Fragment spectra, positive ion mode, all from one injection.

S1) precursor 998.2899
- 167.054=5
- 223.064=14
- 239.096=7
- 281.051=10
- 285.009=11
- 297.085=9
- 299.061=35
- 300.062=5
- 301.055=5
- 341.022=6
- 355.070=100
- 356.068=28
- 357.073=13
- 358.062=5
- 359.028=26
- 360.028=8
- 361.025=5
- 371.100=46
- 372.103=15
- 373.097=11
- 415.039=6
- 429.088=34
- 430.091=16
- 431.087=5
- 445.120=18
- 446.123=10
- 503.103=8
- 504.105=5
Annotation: Reads as siloxane background ion. Confidence 0.95. Retention time: 717 s.

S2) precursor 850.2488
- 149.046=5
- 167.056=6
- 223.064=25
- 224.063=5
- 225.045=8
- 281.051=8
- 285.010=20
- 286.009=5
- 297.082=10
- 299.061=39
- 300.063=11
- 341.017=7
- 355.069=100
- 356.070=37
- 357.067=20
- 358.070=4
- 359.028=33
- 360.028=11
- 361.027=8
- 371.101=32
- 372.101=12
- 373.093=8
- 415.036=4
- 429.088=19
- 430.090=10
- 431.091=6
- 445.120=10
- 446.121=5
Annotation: Reads as siloxane background ion. Confidence 0.95. Retention time: 657 s.

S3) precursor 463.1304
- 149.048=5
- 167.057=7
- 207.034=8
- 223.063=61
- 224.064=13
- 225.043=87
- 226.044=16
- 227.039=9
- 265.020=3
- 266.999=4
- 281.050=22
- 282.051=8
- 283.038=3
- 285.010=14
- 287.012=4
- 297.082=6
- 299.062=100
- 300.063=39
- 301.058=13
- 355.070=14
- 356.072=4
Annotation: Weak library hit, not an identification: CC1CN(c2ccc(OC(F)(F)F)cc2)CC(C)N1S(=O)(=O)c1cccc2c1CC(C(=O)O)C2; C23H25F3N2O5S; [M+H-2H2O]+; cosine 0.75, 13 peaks. Retention time: 497 s.

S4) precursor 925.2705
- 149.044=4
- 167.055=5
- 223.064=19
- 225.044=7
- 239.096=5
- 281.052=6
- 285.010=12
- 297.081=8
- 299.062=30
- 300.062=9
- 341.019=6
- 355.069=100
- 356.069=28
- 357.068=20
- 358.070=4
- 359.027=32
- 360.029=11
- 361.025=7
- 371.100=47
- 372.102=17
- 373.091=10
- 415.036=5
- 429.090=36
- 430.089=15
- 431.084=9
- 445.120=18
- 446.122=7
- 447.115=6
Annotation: Reads as siloxane background ion. Confidence 0.95. Retention time: 684 s.

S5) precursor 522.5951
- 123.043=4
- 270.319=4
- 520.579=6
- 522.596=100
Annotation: Ion formula probably C36H76N+. A better scan would help confirm this. Retention time: 783 s.

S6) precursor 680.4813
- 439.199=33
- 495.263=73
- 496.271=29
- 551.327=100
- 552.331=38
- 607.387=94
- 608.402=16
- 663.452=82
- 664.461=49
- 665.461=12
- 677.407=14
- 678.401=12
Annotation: Ion formula probably C42H67NO4P+. A better scan would help confirm this. Retention time: 709 s.

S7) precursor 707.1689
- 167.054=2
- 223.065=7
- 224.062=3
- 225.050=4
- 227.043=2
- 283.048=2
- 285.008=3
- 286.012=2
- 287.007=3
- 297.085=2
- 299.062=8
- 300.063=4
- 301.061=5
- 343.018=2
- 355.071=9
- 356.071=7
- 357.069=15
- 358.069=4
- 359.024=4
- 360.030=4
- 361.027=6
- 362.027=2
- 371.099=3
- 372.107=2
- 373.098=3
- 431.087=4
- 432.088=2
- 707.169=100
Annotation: Reads as siloxane background ion. A better scan would help confirm this. Confidence 0.93. Retention time: 601 s.

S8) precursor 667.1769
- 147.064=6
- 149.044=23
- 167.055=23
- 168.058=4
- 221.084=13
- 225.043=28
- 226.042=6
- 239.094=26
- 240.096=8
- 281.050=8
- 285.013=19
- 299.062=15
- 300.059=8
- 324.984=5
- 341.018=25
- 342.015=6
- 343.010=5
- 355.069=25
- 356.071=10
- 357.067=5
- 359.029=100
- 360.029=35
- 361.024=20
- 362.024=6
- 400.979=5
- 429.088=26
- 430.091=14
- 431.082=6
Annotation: Reads as siloxane background ion. Confidence 0.95. Retention time: 602 s.

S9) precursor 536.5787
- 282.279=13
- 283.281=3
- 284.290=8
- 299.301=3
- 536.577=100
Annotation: Ion formula C36H74NO+; adduct and structure open. A better scan would help confirm this. Retention time: 690 s.

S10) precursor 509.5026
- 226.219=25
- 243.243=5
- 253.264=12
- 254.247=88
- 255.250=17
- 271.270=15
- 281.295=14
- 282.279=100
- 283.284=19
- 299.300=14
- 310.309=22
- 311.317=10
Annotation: [M+H]+ of C32H64N2O2; a weak lead is N-[2-(tetradecanoylamino)ethyl]hexadecanamide, CCCCCCCCCCCCCCCC(=O)NCCNC(=O)CCCCCCCCCCCCC or something close to it. Likely class: Fatty Acyls. Confidence 0.50. Retention time: 670 s.
Peak formulas, by exact mass: 243.243: C14H31N2O+; 253.264: C16H33N2+; 254.247: C16H32NO+; 281.295: C18H37N2+; 282.279: C18H36NO+; 310.309: C20H40NO+
Ranked candidates for C32H64N2O2 [M+H]+: N-[2-(tetradecanoylamino)ethyl]hexadecanamide, CCCCCCCCCCCCCCCC(=O)NCCNC(=O)CCCCCCCCCCCCC (50%); not listed (50%)

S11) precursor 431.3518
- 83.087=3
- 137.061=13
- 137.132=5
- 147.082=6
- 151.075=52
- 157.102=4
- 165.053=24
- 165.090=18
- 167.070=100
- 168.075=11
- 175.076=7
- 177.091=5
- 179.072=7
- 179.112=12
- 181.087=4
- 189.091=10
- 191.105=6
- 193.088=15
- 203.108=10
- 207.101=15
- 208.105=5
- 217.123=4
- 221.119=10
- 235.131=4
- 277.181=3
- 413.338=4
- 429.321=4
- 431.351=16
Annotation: Ion formula probably C28H47O3+. The call may need more than this one scan. Confidence 0.62. Retention time: 636 s.
Peak formulas, by exact mass: 137.132: C10H17+; 151.075: C9H11O2+; 165.090: C10H13O2+; 167.070: C9H11O3+; 177.091: C11H13O2+; 189.091: C12H13O2+; 207.101: C12H15O3+; 431.351: C28H47O3+ (precursor)

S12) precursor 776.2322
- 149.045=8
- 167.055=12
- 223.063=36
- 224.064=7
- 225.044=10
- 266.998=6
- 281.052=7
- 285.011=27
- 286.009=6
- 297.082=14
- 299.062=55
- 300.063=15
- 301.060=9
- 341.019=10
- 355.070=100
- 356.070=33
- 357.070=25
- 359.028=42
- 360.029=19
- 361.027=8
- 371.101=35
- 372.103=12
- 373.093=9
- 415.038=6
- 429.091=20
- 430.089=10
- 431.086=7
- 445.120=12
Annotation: Reads as siloxane background ion. Confidence 0.95. Retention time: 631 s.

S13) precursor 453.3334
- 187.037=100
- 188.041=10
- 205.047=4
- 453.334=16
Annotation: Ion formula probably C28H46NaO3+. Confidence 0.58. Retention time: 636 s.
Peak formulas, by exact mass: 187.037: C9H8NaO3+; 453.334: C28H46NaO3+ (precursor)
Ranked candidates for C28H46O3 [M+Na]+: Cc1c(O)cc2c(c1C=O)OC(C)(CCCC(C)CCCC(C)CCCC(C)C)CC2 (11%); Cc1cc(O)c(C=O)c2c1OC(C)(CCCC(C)CCCC(C)CCCC(C)C)CC2 (10%); CC(=O)c1c(O)ccc2c1OC(C)(CCCC(C)CCCC(C)CCCC(C)C)CC2 (6%); CC(=O)c1cc2c(cc1O)OC(C)(CCCC(C)CCCC(C)CCCC(C)C)CC2 (4%); not listed (69%)

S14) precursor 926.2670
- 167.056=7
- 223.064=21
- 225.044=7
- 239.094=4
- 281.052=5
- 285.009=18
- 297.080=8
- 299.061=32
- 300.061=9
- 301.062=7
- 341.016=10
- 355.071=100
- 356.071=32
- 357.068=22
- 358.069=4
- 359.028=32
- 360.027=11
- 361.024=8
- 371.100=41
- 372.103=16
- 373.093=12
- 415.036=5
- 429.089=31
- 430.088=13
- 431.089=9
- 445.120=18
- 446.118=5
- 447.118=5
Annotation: Reads as siloxane background ion. Confidence 0.95. Retention time: 685 s.

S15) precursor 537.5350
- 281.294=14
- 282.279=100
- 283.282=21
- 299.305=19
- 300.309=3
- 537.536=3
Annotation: [M+H]+ of C34H68N2O2; a weak lead is N-[2-(hexadecanoylamino)ethyl]hexadecanamide, CCCCCCCCCCCCCCCC(=O)NCCNC(=O)CCCCCCCCCCCCCCC or something close to it. Likely class: Fatty Acyls. Confidence 0.68. Retention time: 716 s.
Peak formulas, by exact mass: 281.294: C18H37N2+; 282.279: C18H36NO+; 299.305: C18H39N2O+; 537.536: C34H69N2O2+ (precursor)
Ranked candidates for C34H68N2O2 [M+H]+: N-[2-(hexadecanoylamino)ethyl]hexadecanamide, CCCCCCCCCCCCCCCC(=O)NCCNC(=O)CCCCCCCCCCCCCCC (68%); not listed (32%)

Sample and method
Acquired on: maXis
Method: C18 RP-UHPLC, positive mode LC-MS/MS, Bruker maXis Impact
Run type: blank
Data set: GFOP - Food - Plate22 grain complex
Tags: Global FoodOmics, GFOP, grain, complex, metabolome, microbiome
